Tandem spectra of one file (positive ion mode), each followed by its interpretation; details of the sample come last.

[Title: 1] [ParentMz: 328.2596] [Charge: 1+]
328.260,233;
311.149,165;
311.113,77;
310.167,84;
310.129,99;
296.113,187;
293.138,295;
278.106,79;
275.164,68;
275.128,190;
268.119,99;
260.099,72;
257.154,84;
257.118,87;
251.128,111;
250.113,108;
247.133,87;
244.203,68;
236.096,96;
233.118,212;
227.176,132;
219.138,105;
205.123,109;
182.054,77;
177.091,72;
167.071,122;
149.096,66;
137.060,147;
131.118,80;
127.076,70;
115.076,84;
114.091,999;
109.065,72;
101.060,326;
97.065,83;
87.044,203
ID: Ion C17H34N3O3+, likely [M+H]+ of C17H33N3O3; structure open. Class: Fatty Acyls. A better scan would help confirm this. (p = 0.86). tR 4.8 min.

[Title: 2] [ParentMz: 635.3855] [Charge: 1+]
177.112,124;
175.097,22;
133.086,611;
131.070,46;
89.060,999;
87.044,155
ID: Fragments: 133.086 C6H13O3+, 89.060 C4H9O2+, 87.044 C4H7O2+. Likely HO-PEG14-OH, OCCOCCOCCOCCOCCOCCOCCOCCOCCOCCOCCOCCOCCOCCO (C28H58O15, [M+H]+). Class: Organooxygen compounds. (p = 0.83). tR 4.7 min.
Structure candidates for C28H58O15 [M+H]+, most likely first: HO-PEG14-OH, OCCOCCOCCOCCOCCOCCOCCOCCOCCOCCOCCOCCOCCOCCO 0.83; something else 0.17

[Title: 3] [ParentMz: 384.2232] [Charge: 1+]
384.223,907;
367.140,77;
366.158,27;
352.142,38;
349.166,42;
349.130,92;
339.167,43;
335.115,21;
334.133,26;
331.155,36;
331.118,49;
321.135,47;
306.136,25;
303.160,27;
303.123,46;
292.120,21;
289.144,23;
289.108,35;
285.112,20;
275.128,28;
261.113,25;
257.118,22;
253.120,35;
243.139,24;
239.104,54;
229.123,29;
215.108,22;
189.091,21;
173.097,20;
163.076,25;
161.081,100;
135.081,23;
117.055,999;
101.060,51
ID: Ion C16H34NO9+, likely [M+NH4]+ of C16H30O9; structure open. (p = 0.78). tR 4.8 min.

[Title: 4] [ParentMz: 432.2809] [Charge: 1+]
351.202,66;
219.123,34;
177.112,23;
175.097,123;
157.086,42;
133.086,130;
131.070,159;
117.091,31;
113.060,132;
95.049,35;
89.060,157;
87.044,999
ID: Likely Nonaethylene glycol, OCCOCCOCCOCCOCCOCCOCCOCCOCCO (C18H38O10, [M+NH4]+). Class: Organooxygen compounds. (p = 0.79). tR 4.5 min.
Structure candidates for C18H38O10 [M+NH4]+, most likely first: Nonaethylene glycol, OCCOCCOCCOCCOCCOCCOCCOCCOCCO 0.79; something else 0.21

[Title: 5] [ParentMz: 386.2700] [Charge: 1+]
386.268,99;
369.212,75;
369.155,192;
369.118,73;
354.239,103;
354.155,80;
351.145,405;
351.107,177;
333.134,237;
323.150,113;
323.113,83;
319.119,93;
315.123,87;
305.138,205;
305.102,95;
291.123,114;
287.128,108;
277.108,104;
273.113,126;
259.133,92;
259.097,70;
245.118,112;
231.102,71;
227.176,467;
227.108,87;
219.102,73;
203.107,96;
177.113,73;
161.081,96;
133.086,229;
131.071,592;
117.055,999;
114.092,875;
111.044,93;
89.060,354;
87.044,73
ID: Small ions: 133.086 C6H13O3+, 131.071 C6H11O3+, 117.055 C5H9O3+, 114.092 C6H12NO+, 89.060 C4H9O2+. tR 4.6 min.

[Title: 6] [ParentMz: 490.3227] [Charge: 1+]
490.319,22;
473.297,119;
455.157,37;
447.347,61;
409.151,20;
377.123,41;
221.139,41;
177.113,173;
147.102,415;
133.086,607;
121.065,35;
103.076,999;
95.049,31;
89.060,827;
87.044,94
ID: Losses from the precursor: NH3 to 473.297. Likely COCCOCCOCCOCCOCCOCCOCCOCCOCCOCCO (C21H44O11, [M+NH4]+). Class: Organooxygen compounds. (p = 0.74). tR 4.6 min.
Structure candidates for C21H44O11 [M+NH4]+, most likely first: COCCOCCOCCOCCOCCOCCOCCOCCOCCOCCO 0.74; something else 0.26

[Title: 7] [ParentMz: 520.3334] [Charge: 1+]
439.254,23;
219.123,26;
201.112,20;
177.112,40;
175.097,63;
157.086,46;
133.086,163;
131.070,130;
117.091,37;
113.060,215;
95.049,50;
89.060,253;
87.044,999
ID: Assigned ions: 175.097 C8H15O4+, 133.086 C6H13O3+, 131.070 C6H11O3+, 113.060 C6H9O2+, 89.060 C4H9O2+, 87.044 C4H7O2+. Likely undecaethylene glycol, OCCOCCOCCOCCOCCOCCOCCOCCOCCOCCOCCO (C22H46O12, [M+NH4]+). Class: Organooxygen compounds. (p = 0.71). tR 4.9 min.
Structure candidates for C22H46O12 [M+NH4]+, most likely first: undecaethylene glycol, OCCOCCOCCOCCOCCOCCOCCOCCOCCOCCOCCO 0.71; something else 0.29

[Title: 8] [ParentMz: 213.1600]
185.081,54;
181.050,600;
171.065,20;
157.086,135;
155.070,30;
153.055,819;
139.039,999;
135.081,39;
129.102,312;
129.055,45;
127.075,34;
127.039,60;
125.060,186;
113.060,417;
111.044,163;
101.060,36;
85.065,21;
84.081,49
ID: Tentative composition C11H21N2O2+. Some main peaks are unassigned, so the spectrum may be mixed. tR 4.5 min.

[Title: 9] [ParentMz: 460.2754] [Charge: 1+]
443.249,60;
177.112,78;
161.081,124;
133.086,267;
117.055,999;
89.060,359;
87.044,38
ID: Peaks explained: 161.081 C7H13O4+, 133.086 C6H13O3+, 117.055 C5H9O3+, 89.060 C4H9O2+. Likely COC(=O)COCCOCCOCCOCCOCCOCCOCCOCCO (C19H38O11, [M+NH4]+). Class: Carboxylic acids and derivatives. (p = 0.74). tR 4.6 min.
Structure candidates for C19H38O11 [M+NH4]+, most likely first: COC(=O)COCCOCCOCCOCCOCCOCCOCCOCCO 0.74; O=C(O)CCOCCOCCOCCOCCOCCOCCOCCOCCO 0.05; something else 0.21

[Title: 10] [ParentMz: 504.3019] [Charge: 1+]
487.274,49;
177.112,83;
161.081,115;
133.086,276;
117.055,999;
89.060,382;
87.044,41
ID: Main product ions: 161.081 C7H13O4+, 133.086 C6H13O3+, 117.055 C5H9O3+, 89.060 C4H9O2+. Likely COC(=O)COCCOCCOCCOCCOCCOCCOCCOCCOCCO (C21H42O12, [M+NH4]+). Class: Carboxylic acids and derivatives. (p = 0.78). tR 4.8 min.
Structure candidates for C21H42O12 [M+NH4]+, most likely first: COC(=O)COCCOCCOCCOCCOCCOCCOCCOCCOCCO 0.78; something else 0.22

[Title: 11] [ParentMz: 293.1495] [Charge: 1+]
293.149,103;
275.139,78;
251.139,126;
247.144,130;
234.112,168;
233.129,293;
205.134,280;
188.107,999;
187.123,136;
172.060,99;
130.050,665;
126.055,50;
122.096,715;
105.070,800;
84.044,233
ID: Losses from the precursor: C2H2O to 251.139, CH2O2 to 247.144, C2H4O2 to 233.129. Likely 2-acetamido-5-oxo-5-(2-phenylethylamino)pentanoic acid, CC(=O)NC(CCC(=O)NCCc1ccccc1)C(=O)O (C15H20N2O4, [M+H]+). Class: Carboxylic acids and derivatives. (p = 0.70). tR 4.8 min.
Structure candidates for C15H20N2O4 [M+H]+, most likely first: 2-acetamido-5-oxo-5-(2-phenylethylamino)pentanoic acid, CC(=O)NC(CCC(=O)NCCc1ccccc1)C(=O)O 0.70; something else 0.30

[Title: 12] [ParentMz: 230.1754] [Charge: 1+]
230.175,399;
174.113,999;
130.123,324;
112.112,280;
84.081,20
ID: Losses from the precursor: C4H8 to 174.113. Likely Icaridin, CCC(C)OC(=O)N1CCCCC1CCO (C12H23NO3, [M+H]+). Class: Piperidines. (p = 0.81). tR 4.8 min.
Structure candidates for C12H23NO3 [M+H]+, most likely first: Icaridin, CCC(C)OC(=O)N1CCCCC1CCO 0.81; something else 0.19

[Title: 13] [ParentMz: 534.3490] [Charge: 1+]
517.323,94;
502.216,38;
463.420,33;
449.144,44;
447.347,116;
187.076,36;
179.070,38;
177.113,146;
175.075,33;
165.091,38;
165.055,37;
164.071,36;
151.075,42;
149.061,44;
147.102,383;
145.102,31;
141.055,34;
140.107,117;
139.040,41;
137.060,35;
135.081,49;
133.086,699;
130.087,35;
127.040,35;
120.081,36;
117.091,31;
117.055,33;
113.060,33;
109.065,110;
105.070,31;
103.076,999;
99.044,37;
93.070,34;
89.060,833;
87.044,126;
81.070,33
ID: Fragments: 147.102 C7H15O3+, 133.086 C6H13O3+, 103.076 C5H11O2+, 89.060 C4H9O2+. Likely COCCOCCOCCOCCOCCOCCOCCOCCOCCOCCOCCO (C23H48O12, [M+NH4]+). Class: Organooxygen compounds. (p = 0.74). tR 4.8 min.
Structure candidates for C23H48O12 [M+NH4]+, most likely first: COCCOCCOCCOCCOCCOCCOCCOCCOCCOCCOCCO 0.74; something else 0.26

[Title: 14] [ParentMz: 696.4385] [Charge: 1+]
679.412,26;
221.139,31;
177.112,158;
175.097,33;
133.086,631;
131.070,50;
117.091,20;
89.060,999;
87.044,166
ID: Likely HO-PEG15-OH, OCCOCCOCCOCCOCCOCCOCCOCCOCCOCCOCCOCCOCCOCCOCCO (C30H62O16, [M+NH4]+). Class: Organooxygen compounds. (p = 0.89). tR 4.9 min.
Structure candidates for C30H62O16 [M+NH4]+, most likely first: HO-PEG15-OH, OCCOCCOCCOCCOCCOCCOCCOCCOCCOCCOCCOCCOCCOCCOCCO 0.89; something else 0.11

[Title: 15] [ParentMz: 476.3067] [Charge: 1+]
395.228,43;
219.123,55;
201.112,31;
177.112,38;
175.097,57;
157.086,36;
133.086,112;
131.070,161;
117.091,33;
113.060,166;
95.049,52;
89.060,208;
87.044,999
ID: Assigned ions: 131.070 C6H11O3+, 113.060 C6H9O2+, 89.060 C4H9O2+, 87.044 C4H7O2+. Likely decaethylene glycol, OCCOCCOCCOCCOCCOCCOCCOCCOCCOCCO (C20H42O11, [M+NH4]+). Class: Organooxygen compounds. (p = 0.73). tR 4.7 min.
Structure candidates for C20H42O11 [M+NH4]+, most likely first: decaethylene glycol, OCCOCCOCCOCCOCCOCCOCCOCCOCCOCCO 0.73; COC(COCCOCCOCCOCCOCCOCCOCCOCCO)OC 0.03; something else 0.24

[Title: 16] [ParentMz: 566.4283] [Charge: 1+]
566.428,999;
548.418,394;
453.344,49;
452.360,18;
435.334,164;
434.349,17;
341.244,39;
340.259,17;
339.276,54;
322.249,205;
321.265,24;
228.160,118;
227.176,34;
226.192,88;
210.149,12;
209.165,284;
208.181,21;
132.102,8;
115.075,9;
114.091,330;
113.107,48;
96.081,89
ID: Losses from the precursor: H2O to 548.418. Assigned ions: 548.418 C30H54N5O4+, 322.249 C18H32N3O2+, 209.165 C12H21N2O+, 114.091 C6H12NO+. [M+H]+ of C30H55N5O5; best candidate, uncertain: O=C1CCCCCNC(=O)CCCCCNC(=O)CCCCCNC(=O)CCCCCNC(=O)CCCCCN1. (p = 0.58). tR 4.8 min.
Structure candidates for C30H55N5O5 [M+H]+, most likely first: O=C1CCCCCNC(=O)CCCCCNC(=O)CCCCCNC(=O)CCCCCNC(=O)CCCCCN1 0.58; something else 0.42

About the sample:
Source given for the study: environmental samples
Acquired on: Q Exactive
Study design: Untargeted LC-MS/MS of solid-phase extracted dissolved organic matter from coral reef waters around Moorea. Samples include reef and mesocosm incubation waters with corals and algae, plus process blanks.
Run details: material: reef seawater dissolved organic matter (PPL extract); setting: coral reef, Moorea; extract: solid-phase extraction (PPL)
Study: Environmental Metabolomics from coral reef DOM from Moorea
